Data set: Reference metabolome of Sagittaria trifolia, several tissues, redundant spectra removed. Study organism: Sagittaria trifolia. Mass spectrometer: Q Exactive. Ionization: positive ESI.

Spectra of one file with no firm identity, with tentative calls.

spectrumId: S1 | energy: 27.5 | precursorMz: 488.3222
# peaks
67.055/0.285 <C5H7+>
69.071/0.280 <C5H9+>
79.055/0.212 <C6H7+>
81.071/0.761 <C6H9+>
84.045/0.736 <C4H6NO+>
93.070/0.502 <C7H9+>
95.086/0.640 <C7H11+>
102.055/0.445 <C4H8NO2+>
105.070/0.389 <C8H9+>
107.086/0.512 <C8H11+>
109.102/0.359 <C8H13+>
119.086/0.404 <C9H11+>
121.101/0.373 <C9H13+>
123.117/0.236 <C9H15+>
130.050/0.572 <C5H8NO3+>
133.101/0.296 <C10H13+>
135.117/0.218 <C10H15+>
147.117/0.291 <C11H15+>
148.060/1.000 <C5H10NO4+>
149.133/0.435 <C11H17+>
305.248/0.293 <C20H33O2+>
452.300/0.244 <C25H42NO6+ loss of 2 H2O>
END
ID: Likely formula C25H45NO8 ([M+H]+, ion C25H46NO8+). Confidence 0.78.

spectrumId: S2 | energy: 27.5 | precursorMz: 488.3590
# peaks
57.071/0.856 <C4H9+ (*C(C)(C)C)>
87.045/0.093 <C4H7O2+>
89.060/1.000
91.055/0.087 <C7H7+>
93.070/0.167 <C7H9+>
95.050/0.058 <C6H7O+>
118.078/0.056
119.049/0.046 <C8H7O+>
119.086/0.060 <C9H11+>
121.065/0.643 <C8H9O+>
133.086/0.579
147.080/0.148 <C10H11O+>
165.091/0.297 <C10H13O2+>
177.112/0.219
209.117/0.140 <C12H17O3+>
233.190/0.245 <C16H25O+ (*CCOc1ccc(C(C)(C)CC(C)(C)C)cc1)>
271.154/0.061 <C14H23O5+>
277.216/0.308
321.242/0.072
359.206/0.884 <C18H31O7+ (*c1ccc(OCCOCCOCCOCCOCCOCCO)cc1)>
471.332/0.556 <C26H47O7+ loss of NH3>
488.359/0.044 <C26H50NO7+ precursor>
END
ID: Likely CC(C)(C)CC(C)(C)c1ccc(OCCOCCOCCOCCOCCOCCO)cc1 (C26H46O7, [M+NH4]+). Likely class: Benzene and substituted derivatives. Confidence 0.78.
Possible structures for C26H46O7 [M+NH4]+ (probability): CC(C)(C)CC(C)(C)c1ccc(OCCOCCOCCOCCOCCOCCO)cc1 (78%); none of these (22%)

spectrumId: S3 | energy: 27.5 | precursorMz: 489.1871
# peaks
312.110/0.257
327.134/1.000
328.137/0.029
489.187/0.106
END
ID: Precursor loses C6H10O5 to 327.134. Formula candidates: C24H29N2O9+, score 0.82. If right, neutral C24H28N2O9, [M+H]+. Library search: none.

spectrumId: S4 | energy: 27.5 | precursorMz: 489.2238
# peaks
89.039/0.065 <C7H5+>
91.055/0.029
100.076/0.027
117.034/0.252 <C8H5O+>
119.049/0.038
133.029/0.042 <C8H5O2+>
137.060/0.035
145.028/0.678 <C9H5O2+>
147.044/0.041 <C9H7O2+>
149.060/0.099 <C9H9O2+>
175.039/0.038
177.055/1.000 <C10H9O3+>
179.070/0.086 <C10H11O3+>
192.066/0.043 <C10H10NO3+>
201.054/0.051 <C12H9O3+>
292.142/0.027
325.107/0.073 <C19H17O5+>
337.107/0.059
355.118/0.108 <C20H19O6+>
373.128/0.147 <C20H21O7+>
441.203/0.041 <C24H29N2O6+ loss of CH4O2>
472.196/0.077 <C25H30NO8+ loss of NH3>
END
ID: Likely formula C25H29NO8 ([M+NH4]+, ion C25H33N2O8+). Confidence 0.78.

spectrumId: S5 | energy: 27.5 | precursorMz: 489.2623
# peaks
55.055/0.119 <C4H7+>
57.034/0.141 <C3H5O+>
67.055/0.538 <C5H7+>
79.055/0.364 <C6H7+>
81.071/0.501 <C6H9+>
91.055/0.232 <C7H7+>
93.070/0.441 <C7H9+>
95.086/0.367 <C7H11+>
98.985/0.789 <H4O4P+>
105.070/0.158 <C8H9+>
107.086/0.268 <C8H11+>
109.102/0.166 <C8H13+>
119.086/0.146 <C9H11+>
121.101/0.200 <C9H13+>
133.101/0.122 <C10H13+>
135.117/0.161 <C10H15+>
155.010/0.671 <C3H8O5P+>
243.211/0.171 <C18H27+>
261.221/0.299 <C18H29O+>
317.248/0.125 <C21H33O2+>
335.258/1.000 <C21H35O3+>
471.251/0.136 <C24H40O7P+ loss of H2O>
END
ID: Best ion formula, uncertain: C24H42O8P+. Confidence 0.52.

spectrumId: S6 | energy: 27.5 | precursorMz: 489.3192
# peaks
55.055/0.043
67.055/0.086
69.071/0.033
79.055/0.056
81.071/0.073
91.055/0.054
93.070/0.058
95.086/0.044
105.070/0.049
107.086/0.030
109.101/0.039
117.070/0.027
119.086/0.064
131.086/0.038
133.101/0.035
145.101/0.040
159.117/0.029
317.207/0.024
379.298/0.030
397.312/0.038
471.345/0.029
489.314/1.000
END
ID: By mass alone: 159.117 C12H15+, 145.101 C11H13+, 133.101 C10H13+, 131.086 C10H11+, 119.086 C9H11+, 117.070 C9H9+, 109.101 C8H13+, 107.086 C8H11+, 105.070 C8H9+, 95.086 C7H11+, 93.070 C7H9+, 91.055 C7H7+. No formula scored well. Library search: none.

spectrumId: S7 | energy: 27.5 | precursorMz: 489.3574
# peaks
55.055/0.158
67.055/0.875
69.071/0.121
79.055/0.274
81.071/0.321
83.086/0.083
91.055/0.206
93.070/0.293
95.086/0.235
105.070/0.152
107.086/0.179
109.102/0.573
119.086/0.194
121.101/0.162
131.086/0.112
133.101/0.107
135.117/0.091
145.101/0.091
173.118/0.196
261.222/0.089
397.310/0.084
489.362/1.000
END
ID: By mass alone: 145.101 C11H13+, 135.117 C10H15+, 133.101 C10H13+, 131.086 C10H11+, 121.101 C9H13+, 119.086 C9H11+, 109.102 C8H13+, 107.086 C8H11+, 105.070 C8H9+, 95.086 C7H11+, 93.070 C7H9+, 91.055 C7H7+. No formula scored well. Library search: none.

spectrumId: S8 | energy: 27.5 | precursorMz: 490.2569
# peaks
62.061/0.116 <C2H8NO+>
67.055/0.130 <C5H7+>
79.055/0.147 <C6H7+>
81.071/0.187 <C6H9+>
93.071/0.170 <C7H9+>
95.086/0.130 <C7H11+>
98.985/0.220 <H4O4P+>
105.070/0.168 <C8H9+>
107.086/0.128 <C8H11+>
119.086/0.117 <C9H11+>
121.065/0.098 <C8H9O+>
131.086/0.175 <C10H11+>
133.102/0.120 <C10H13+>
145.101/0.140 <C11H13+>
147.117/0.094 <C11H15+>
159.117/0.116 <C12H15+>
188.083/0.095
275.201/0.751 <C18H27O2+>
349.237/1.000 <C21H33O4+>
429.204/0.809 <C21H34O7P+ loss of C2H7NO>
447.216/0.221 <C21H36O8P+ loss of C2H5N>
490.254/0.191 <C23H41NO8P+ precursor>
END
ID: Likely formula C23H40NO8P ([M+H]+, ion C23H41NO8P+). Likely class: Glycerophospholipids. Confidence 0.78.

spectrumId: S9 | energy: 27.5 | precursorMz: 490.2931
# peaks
55.055/0.064 <C4H7+>
57.034/0.066 <C3H5O+>
58.066/0.237 <C3H8N+>
67.055/0.282 <C5H7+>
69.071/0.058 <C5H9+>
79.055/0.149 <C6H7+>
81.071/0.230 <C6H9+>
83.086/0.023
91.055/0.058 <C7H7+>
93.070/0.149 <C7H9+>
95.086/0.184 <C7H11+>
105.070/0.052 <C8H9+>
107.086/0.071 <C8H11+>
109.102/0.072 <C8H13+>
119.086/0.026
121.102/0.051 <C9H13+>
133.101/0.020
135.117/0.022
156.042/0.047 <C3H11NO4P+>
335.258/1.000 <C21H35O3+>
336.262/0.051
END
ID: Likely formula C24H44NO7P ([M+H]+, ion C24H45NO7P+). Likely class: Glycerophospholipids. Confidence 0.87.
Possible structures for C24H44NO7P [M+H]+ (probability): CCC=CCC=CCC=CCCCCCCCC(=O)OCC(O)COP(=O)(O)OCCNC (in silico) (11%); CCC=CCC=CCC=CCCCCCCCC(=O)OC(CO)COP(=O)(O)OCCNC (in silico) (5%); none of these (84%)

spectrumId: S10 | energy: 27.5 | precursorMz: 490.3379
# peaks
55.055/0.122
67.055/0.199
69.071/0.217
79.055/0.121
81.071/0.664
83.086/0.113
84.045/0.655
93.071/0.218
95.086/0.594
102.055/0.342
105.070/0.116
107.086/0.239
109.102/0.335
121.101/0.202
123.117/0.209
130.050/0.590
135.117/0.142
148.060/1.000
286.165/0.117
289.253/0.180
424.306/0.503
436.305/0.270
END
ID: By mass alone: 148.060 C5H10NO4+, 135.117 C10H15+, 130.050 C5H8NO3+, 123.117 C9H15+, 121.101 C9H13+, 109.102 C8H13+, 107.086 C8H11+, 105.070 C8H9+, 102.055 C4H8NO2+, 95.086 C7H11+, 93.071 C7H9+, 84.045 C4H6NO+, 83.086 C6H11+. No formula scored well. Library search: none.

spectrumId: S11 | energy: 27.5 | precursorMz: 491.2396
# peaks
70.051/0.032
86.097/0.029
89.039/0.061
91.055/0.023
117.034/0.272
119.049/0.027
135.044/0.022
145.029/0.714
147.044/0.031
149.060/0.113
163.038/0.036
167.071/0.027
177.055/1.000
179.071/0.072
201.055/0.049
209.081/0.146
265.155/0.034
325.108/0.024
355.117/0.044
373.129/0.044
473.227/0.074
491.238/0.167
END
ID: Formula candidates: C25H35N2O8+, score 0.41. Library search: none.

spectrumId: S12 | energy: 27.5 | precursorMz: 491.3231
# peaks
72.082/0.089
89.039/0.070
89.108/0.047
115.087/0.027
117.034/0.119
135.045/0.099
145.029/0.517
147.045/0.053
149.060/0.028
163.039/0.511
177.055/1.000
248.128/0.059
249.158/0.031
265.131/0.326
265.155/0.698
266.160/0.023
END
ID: By mass alone: 89.039 C7H5+. Formula candidates: C26H43N4O5+, score 0.23. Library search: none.

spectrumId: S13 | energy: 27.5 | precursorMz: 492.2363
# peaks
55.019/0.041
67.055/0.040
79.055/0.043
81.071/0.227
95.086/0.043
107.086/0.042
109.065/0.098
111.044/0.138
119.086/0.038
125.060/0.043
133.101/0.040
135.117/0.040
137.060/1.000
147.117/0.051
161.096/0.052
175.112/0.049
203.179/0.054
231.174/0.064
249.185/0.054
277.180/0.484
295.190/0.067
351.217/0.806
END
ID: Precursor loses C2H8NO4P to 351.217. By mass alone: 147.117 C11H15+, 111.044 C6H7O2+, 109.065 C7H9O+. Formula candidates: C22H39NO9P+, score 0.16. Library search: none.

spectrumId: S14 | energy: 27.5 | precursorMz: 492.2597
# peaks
91.055/0.028
107.050/0.046 <C7H7O+>
108.057/0.028
135.044/0.022
136.052/0.099
137.060/0.022
147.080/0.026
151.075/1.000 <C9H11O2+>
165.091/0.106 <C10H13O2+>
177.091/0.059 <C11H13O2+>
188.083/0.030
189.091/0.037
191.107/0.029
202.098/0.021
203.107/0.062 <C13H15O2+>
217.122/0.109 <C14H17O2+>
323.164/0.023
340.167/0.143 <C21H24O4+•>
355.190/0.209 <C22H27O4+>
END
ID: [M+NH4]+ of C26H34O8; best candidate, uncertain: COc1ccc(CC(COC(C)=O)C(COC(C)=O)Cc2ccc(OC)c(OC)c2)cc1OC. Confidence 0.60.
Possible structures for C26H34O8 [M+NH4]+ (probability): COc1ccc(CC(COC(C)=O)C(COC(C)=O)Cc2ccc(OC)c(OC)c2)cc1OC (60%); none of these (40%)

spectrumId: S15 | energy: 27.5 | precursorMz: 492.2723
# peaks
55.055/0.057 <C4H7+>
67.055/0.183 <C5H7+>
69.071/0.068 <C5H9+>
71.086/0.180 <C5H11+>
79.055/0.166 <C6H7+>
81.071/0.217 <C6H9+>
91.055/0.131 <C7H7+>
93.070/0.237 <C7H9+>
95.086/0.163 <C7H11+>
99.081/0.136 <C6H11O+>
105.070/0.082 <C8H9+>
107.086/0.104 <C8H11+>
109.101/0.052 <C8H13+>
119.086/0.067 <C9H11+>
121.101/0.096 <C9H13+>
133.101/0.057 <C10H13+>
135.117/0.095 <C10H15+>
151.111/0.059 <C10H15O+>
161.133/0.054 <C12H17+>
179.143/0.313 <C12H19O+>
277.216/0.217 <C18H29O2+>
351.253/1.000 <C21H35O4+>
END
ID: Best ion formula, uncertain: C23H43NO8P+. Likely class: Glycerophospholipids. Confidence 0.78.

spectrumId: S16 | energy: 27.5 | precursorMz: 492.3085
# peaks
55.055/0.111 <C4H7+>
57.034/0.068 <C3H5O+>
58.066/0.224 <C3H8N+>
67.055/0.238 <C5H7+>
69.071/0.150 <C5H9+>
79.055/0.065 <C6H7+>
81.071/0.246 <C6H9+>
83.086/0.066 <C6H11+>
91.055/0.042 <C7H7+>
93.070/0.065 <C7H9+>
95.086/0.201 <C7H11+>
97.102/0.032
105.070/0.032
107.086/0.039
109.102/0.069 <C8H13+>
119.086/0.033
121.101/0.028
123.117/0.032
133.101/0.025
156.042/0.048 <C3H11NO4P+>
337.274/1.000 <C21H37O3+>
338.277/0.037
END
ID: Likely formula C24H46NO7P ([M+H]+, ion C24H47NO7P+). Likely class: Glycerophospholipids. Confidence 0.82.
Possible structures for C24H46NO7P [M+H]+ (probability): CCCCCC=CCC=CCCCCCCCC(=O)OC(CO)COP(=O)(O)OCCNC (in silico) (9%); CCCCCC=CCC=CCCCCCCCC(=O)OCC(O)COP(=O)(O)OCCNC (in silico) (6%); none of these (85%)

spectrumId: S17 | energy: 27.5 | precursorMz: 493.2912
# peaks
81.071/0.041 <C6H9+>
84.081/0.672 <C5H10N+>
91.055/0.039
93.071/0.081 <C7H9+>
95.050/0.077 <C6H7O+>
105.071/0.086 <C8H9+>
107.086/0.042 <C8H11+>
119.086/0.069 <C9H11+>
130.086/0.221 <C6H12NO2+>
131.086/0.041 <C10H11+>
145.101/0.072 <C11H13+>
147.113/0.128 <C6H15N2O2+>
157.101/0.071 <C12H13+>
159.117/0.039
187.112/0.040 <C13H15O+>
231.138/0.039
283.169/0.082 <C19H23O2+>
328.191/0.139 <C20H26NO3+>
411.265/0.147 <C25H35N2O3+ loss of CH6O4>
457.270/1.000 <C26H37N2O5+ loss of 2 H2O>
475.281/0.366 <C26H39N2O6+ loss of H2O>
493.291/0.221 <C26H41N2O7+ precursor>
END
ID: Likely formula C26H40N2O7 ([M+H]+, ion C26H41N2O7+). Confidence 0.84.

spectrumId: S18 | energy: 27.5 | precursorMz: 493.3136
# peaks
83.011/0.016 <C2H4NaO2+>
104.107/0.009
111.042/0.012 <C4H8NaO2+>
112.050/0.007
127.037/0.011 <C4H8NaO3+>
142.060/0.006
155.068/0.021 <C6H12NaO3+>
171.063/0.017 <C6H12NaO4+>
243.121/0.009 <C10H20NaO5+>
259.115/0.005 <C10H20NaO6+>
381.188/0.012 <C18H30NaO7+>
421.219/0.006 <C21H34NaO7+ loss of C5H12>
450.205/0.005
493.313/1.000 <C26H46NaO7+ precursor>
END
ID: Likely CC(C)(C)CC(C)(C)c1ccc(OCCOCCOCCOCCOCCOCCO)cc1 (C26H46O7, [M+Na]+). Likely class: Benzene and substituted derivatives. Confidence 0.72.
Possible structures for C26H46O7 [M+Na]+ (probability): CC(C)(C)CC(C)(C)c1ccc(OCCOCCOCCOCCOCCOCCO)cc1 (72%); none of these (28%)

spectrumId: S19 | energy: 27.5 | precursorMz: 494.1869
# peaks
55.055/0.028
57.034/0.102 <C3H5O+>
71.050/0.704 <C4H7O+>
73.029/0.024
75.045/0.041 <C3H7O2+>
83.050/0.138 <C5H7O+>
85.029/1.000 <C4H5O2+>
93.034/0.021
97.029/0.044 <C5H5O2+>
111.044/0.085 <C6H7O2+>
125.060/0.025
127.039/0.041 <C6H7O3+>
129.055/0.501 <C6H9O3+>
145.049/0.027
147.065/0.238 <C6H11O4+>
151.039/0.063 <C8H7O3+>
169.050/0.117 <C8H9O4+>
END
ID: [M+NH4]+ of C20H28O13; a weak lead is COc1cc(C(=O)O)ccc1OC1OC(CO)C(O)C(O)C1OC1OC(C)C(O)C(O)C1O or something close to it. Likely class: Tannins. Confidence 0.52.

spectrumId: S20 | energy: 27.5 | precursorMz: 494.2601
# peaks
55.055/0.085 <C4H7+>
69.034/0.103 <C4H5O+>
81.034/0.096 <C5H5O+>
85.029/0.213 <C4H5O2+>
87.008/0.093 <C3H3O3+>
93.070/0.135 <C7H9+>
95.050/0.091 <C6H7O+>
95.086/0.194 <C7H11+>
99.081/0.678 <C6H11O+>
107.086/0.132 <C8H11+>
109.029/0.105 <C6H5O2+>
109.102/0.266 <C8H13+>
127.039/0.150 <C6H7O3+>
133.101/0.101 <C10H13+>
135.117/0.205 <C10H15+>
137.096/0.101 <C9H13O+>
147.044/0.118 <C9H7O2+>
155.107/0.119 <C9H15O2+>
175.148/0.094 <C13H19+>
193.159/0.366 <C13H21O+>
211.169/1.000 <C13H23O2+>
459.223/0.363 <C22H35O10+ loss of H2O + NH3>
END
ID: Likely formula C22H36O11 ([M+NH4]+, ion C22H40NO11+). Confidence 0.84.

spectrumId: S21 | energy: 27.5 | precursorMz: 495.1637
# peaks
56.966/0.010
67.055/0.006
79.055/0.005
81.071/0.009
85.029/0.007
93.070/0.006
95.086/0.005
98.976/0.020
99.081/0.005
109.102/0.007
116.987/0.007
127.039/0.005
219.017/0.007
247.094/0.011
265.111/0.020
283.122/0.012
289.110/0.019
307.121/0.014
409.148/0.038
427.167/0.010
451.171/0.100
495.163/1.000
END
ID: By mass alone: 127.039 C6H7O3+, 109.102 C8H13+, 99.081 C6H11O+, 93.070 C7H9+, 85.029 C4H5O2+. No formula scored well. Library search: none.

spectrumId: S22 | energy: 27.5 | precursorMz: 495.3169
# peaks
55.055/0.102 <C4H7+>
67.055/0.579 <C5H7+>
69.071/0.200 <C5H9+>
79.055/0.142 <C6H7+>
81.071/0.721 <C6H9+>
91.055/0.095 <C7H7+>
93.070/0.180 <C7H9+>
95.086/0.709 <C7H11+>
97.102/0.095 <C7H13+>
105.070/0.096 <C8H9+>
107.086/0.098 <C8H11+>
109.102/0.396 <C8H13+>
119.086/0.090 <C9H11+>
121.101/0.188 <C9H13+>
123.117/0.155 <C9H15+>
135.117/0.100 <C10H15+>
147.117/0.092 <C11H15+>
161.133/0.118 <C12H17+>
243.211/0.103 <C18H27+>
261.222/0.176 <C18H29O+>
279.232/1.000
297.242/0.584 <C18H33O3+>
END
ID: Likely formula C24H46O10 ([M+H]+, ion C24H47O10+). Confidence 0.75.
